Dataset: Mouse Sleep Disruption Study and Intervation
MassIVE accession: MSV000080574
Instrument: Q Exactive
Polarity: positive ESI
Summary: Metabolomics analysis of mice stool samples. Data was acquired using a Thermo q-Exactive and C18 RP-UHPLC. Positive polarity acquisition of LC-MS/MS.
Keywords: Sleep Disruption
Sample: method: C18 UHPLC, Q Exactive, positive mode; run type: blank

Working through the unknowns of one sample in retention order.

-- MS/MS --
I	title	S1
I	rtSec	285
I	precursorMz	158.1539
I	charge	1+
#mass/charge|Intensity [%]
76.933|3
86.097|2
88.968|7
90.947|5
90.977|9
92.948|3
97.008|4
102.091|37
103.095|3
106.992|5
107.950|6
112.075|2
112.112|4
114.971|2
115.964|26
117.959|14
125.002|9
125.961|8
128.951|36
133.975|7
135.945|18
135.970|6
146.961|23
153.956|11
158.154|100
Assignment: Best ion formula, uncertain: C9H20NO+.

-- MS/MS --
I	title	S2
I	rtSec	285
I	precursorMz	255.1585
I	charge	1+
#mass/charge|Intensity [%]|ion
82.945|5|
84.960|6|
89.060|6|
95.085|6|C7H11+
109.101|15|C8H13+
123.055|5|
125.096|5|C8H13O+
137.096|6|C9H13O+
139.075|11|C8H11O2+
149.133|13|C11H17+
151.148|11|C11H19+
158.928|8|
167.143|7|C11H19O+ loss of C3H4O3
176.939|7|
191.143|5|C13H19O+ loss of CH2O2 + H2O
195.138|100|C12H19O2+ loss of C2H4O2
196.142|14|
204.934|7|
232.928|21|
250.939|11|
255.160|10|C14H23O4+ (precursor)
Assignment: Ion C14H23O4+, likely [M+H]+ of C14H22O4; structure open.

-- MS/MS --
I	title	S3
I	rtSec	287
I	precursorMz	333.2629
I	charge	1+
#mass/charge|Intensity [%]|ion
81.070|60|C6H9+
85.065|16|C5H9O+
85.101|28|C6H13+
93.070|14|C7H9+
95.086|57|C7H11+
105.033|13|C7H5O+
107.085|14|C8H11+
109.101|42|C8H13+
113.096|31|C7H13O+
121.101|18|C9H13+
123.117|18|C9H15+
127.112|24|C8H15O+
128.954|7|
133.101|19|C10H13+
135.117|27|C10H15+
147.117|14|C11H15+
149.060|94|
149.132|14|C11H17+
150.063|14|
153.127|14|C10H17O+
165.127|12|C11H17O+
169.122|10|C10H17O2+
183.138|15|C11H19O2+
187.133|21|C10H19O3+
243.211|11|C18H27+ loss of H10O5
261.221|16|C18H29O+ loss of H8O4
279.231|100|C18H31O2+ loss of 3 H2O
280.236|23|
Assignment: Tentatively 9,10,11-trihydroxyoctadecanoic acid, CCCCCCCC(O)C(O)C(O)CCCCCCCC(=O)O or a related isomer (C18H36O5, [M+H]+).
Candidates for C18H36O5 [M+H]+, with the chance of each: 9,10,11-trihydroxyoctadecanoic acid, CCCCCCCC(O)C(O)C(O)CCCCCCCC(=O)O: 12%; Isophloionolic acid, O=C(O)CCCCCCCC(O)C(O)CCCCCCCCO: 5%; 9,10,12-trihydroxyoctadecanoic acid, CCCCCCC(O)CC(O)C(O)CCCCCCCC(=O)O: 3%; other: 80%

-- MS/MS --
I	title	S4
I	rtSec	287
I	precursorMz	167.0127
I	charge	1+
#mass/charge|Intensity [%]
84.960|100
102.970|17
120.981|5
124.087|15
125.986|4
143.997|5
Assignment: Likely inorganic or metal-containing ion.

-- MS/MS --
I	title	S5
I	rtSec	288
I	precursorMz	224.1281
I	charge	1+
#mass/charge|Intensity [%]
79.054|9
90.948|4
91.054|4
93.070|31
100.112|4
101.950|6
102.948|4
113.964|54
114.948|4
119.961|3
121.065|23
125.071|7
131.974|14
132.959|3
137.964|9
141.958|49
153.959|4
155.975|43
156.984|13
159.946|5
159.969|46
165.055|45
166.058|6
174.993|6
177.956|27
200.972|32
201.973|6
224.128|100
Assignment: Ion formula C12H18NO3+; adduct and structure open. This scan alone may not settle the call. Much of the strong signal is not assigned to this ion.

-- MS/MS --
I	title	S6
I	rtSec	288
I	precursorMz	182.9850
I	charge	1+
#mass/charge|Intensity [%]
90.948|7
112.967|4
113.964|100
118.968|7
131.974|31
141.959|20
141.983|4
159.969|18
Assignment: Likely inorganic or metal-containing ion.

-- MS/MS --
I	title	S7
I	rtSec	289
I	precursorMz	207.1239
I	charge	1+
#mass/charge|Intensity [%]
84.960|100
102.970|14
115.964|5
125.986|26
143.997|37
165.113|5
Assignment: Best ion formula, uncertain: C10H15N4O+. This ion alone may not settle the call. Much of the strong signal is not assigned to this ion.

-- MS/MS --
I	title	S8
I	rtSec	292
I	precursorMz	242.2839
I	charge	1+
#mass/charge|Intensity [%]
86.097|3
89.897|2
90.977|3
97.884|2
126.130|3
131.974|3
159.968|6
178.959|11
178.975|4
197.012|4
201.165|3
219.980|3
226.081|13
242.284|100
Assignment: Ion formula C16H36N+; adduct and structure open.

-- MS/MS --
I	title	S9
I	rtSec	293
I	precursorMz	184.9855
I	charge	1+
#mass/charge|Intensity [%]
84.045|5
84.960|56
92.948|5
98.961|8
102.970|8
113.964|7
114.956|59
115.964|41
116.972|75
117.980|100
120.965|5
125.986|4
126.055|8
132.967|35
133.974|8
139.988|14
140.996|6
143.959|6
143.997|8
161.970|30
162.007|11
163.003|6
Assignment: Likely inorganic or metal-containing ion.

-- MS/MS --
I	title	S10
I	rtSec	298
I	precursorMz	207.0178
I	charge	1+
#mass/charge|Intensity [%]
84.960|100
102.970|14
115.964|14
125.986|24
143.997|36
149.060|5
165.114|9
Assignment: Likely inorganic or metal-containing ion.

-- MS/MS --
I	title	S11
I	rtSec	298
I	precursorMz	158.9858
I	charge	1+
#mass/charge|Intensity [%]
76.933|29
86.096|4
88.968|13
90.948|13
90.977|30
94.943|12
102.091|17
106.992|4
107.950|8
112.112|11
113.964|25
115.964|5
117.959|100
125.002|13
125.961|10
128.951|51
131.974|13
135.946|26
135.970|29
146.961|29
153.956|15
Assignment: Likely inorganic or metal-containing ion.

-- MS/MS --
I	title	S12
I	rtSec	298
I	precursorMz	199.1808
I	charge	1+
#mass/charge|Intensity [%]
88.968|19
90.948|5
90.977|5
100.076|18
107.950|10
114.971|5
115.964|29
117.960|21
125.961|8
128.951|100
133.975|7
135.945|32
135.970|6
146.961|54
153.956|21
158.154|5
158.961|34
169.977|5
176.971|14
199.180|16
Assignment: Likely inorganic or metal-containing ion.

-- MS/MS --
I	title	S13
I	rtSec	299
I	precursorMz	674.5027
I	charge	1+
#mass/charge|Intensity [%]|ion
117.091|100|C6H13O2+
166.959|5|
175.133|41|C9H19O3+
176.136|6|
184.073|10|C9H12O4+•
413.287|6|
447.344|9|
455.761|6|
542.123|5|
Assignment: Tentatively PPG (11), CC(O)COC(C)COC(C)COC(C)COC(C)COC(C)COC(C)COC(C)COC(C)COC(C)COC(C)CO (C33H68O12, [M+NH4]+). This scan alone may not settle the call.
Candidates for C33H68O12 [M+NH4]+, with the chance of each: PPG (11), CC(O)COC(C)COC(C)COC(C)COC(C)COC(C)COC(C)COC(C)COC(C)COC(C)COC(C)CO: 66%; other: 34%

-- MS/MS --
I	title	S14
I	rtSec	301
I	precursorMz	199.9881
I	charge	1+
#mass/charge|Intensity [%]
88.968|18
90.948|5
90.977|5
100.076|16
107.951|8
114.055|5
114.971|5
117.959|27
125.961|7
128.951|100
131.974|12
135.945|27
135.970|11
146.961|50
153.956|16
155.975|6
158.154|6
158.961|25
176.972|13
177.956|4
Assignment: Likely inorganic or metal-containing ion.

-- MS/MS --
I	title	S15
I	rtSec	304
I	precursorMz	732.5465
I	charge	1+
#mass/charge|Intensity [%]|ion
101.040|5|
115.076|6|C6H11O2+
117.091|100|C6H13O2+
126.863|5|
137.931|5|
150.089|5|
175.133|35|C9H19O3+
217.183|6|
233.175|12|C12H25O4+
256.241|5|
364.425|6|
447.346|9|
513.548|6|
Assignment: Tentatively PPG (12), CC(O)COC(C)COC(C)COC(C)COC(C)COC(C)COC(C)COC(C)COC(C)COC(C)COC(C)COC(C)CO (C36H74O13, [M+NH4]+). Likely class: Organooxygen compounds.
Candidates for C36H74O13 [M+NH4]+, with the chance of each: PPG (12), CC(O)COC(C)COC(C)COC(C)COC(C)COC(C)COC(C)COC(C)COC(C)COC(C)COC(C)COC(C)CO: 66%; other: 34%

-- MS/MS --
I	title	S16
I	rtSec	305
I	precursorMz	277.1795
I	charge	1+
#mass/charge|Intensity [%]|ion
90.977|7|
147.044|62|C9H7O2+
148.048|11|
165.055|100|C9H9O3+
166.058|7|
203.107|23|C13H15O2+ loss of C4H10O
213.923|19|
213.941|6|
221.117|56|C13H17O3+ loss of C4H8
222.120|7|
235.169|11|C15H23O2+ loss of C2H2O
277.180|11|C17H25O3+ (precursor)
Assignment: Tentatively 3,5-Di-tert-butyl-4-hydroxycinnamic acid, (E)-, CC(C)(C)c1cc(C=CC(=O)O)cc(C(C)(C)C)c1O or a related isomer (C17H24O3, [M+H]+).
Candidates for C17H24O3 [M+H]+, with the chance of each: 3,5-Di-tert-butyl-4-hydroxycinnamic acid, (E)-, CC(C)(C)c1cc(C=CC(=O)O)cc(C(C)(C)C)c1O: 49%; 6,8-ditert-butyl-2-hydroxy-2,3-dihydrochromen-4-one, CC(C)(C)c1cc2c(c(C(C)(C)C)c1)OC(O)CC2=O: 4%; other: 47%

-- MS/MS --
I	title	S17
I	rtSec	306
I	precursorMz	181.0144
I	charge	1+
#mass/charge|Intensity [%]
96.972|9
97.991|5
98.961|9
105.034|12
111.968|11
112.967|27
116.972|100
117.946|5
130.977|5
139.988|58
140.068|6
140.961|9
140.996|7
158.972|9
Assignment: Likely inorganic or metal-containing ion.

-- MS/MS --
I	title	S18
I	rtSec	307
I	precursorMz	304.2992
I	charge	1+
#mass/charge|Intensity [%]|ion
90.977|8|
91.054|45|C7H7+
92.058|4|
212.237|28|C14H30N+ loss of C7H8
213.241|4|
304.299|100|C21H38N+ (precursor)
Assignment: Likely Benzododecinium, CCCCCCCCCCCC[N+](C)(C)Cc1ccccc1 or a close isomer (C21H38N, [M]+).
Candidates for C21H38N [M]+, with the chance of each: Benzododecinium, CCCCCCCCCCCC[N+](C)(C)Cc1ccccc1: 79%; other: 21%

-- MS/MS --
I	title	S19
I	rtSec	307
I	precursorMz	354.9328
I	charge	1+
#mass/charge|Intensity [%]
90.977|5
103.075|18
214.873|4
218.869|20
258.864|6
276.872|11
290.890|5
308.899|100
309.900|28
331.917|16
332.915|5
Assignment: Likely inorganic or metal-containing ion.
